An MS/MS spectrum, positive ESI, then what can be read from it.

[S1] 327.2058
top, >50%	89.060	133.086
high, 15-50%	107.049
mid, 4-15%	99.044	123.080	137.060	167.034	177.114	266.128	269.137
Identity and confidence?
Low-mass fragments fit 123.080 C8H11O+, 107.049 C7H7O+, 99.044 C5H7O2+, 89.060 C4H9O2+. Often a marker: 89.060 (polyethylene glycol unit); isomers are possible. It comes off at 134 s.

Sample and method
Listed for the study as a whole: Homo sapiens, environmental samples
MS platform: Orbitrap (Q-Exactive)
Preparation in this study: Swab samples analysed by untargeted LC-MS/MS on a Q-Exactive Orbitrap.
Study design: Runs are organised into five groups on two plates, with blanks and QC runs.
Material: swab
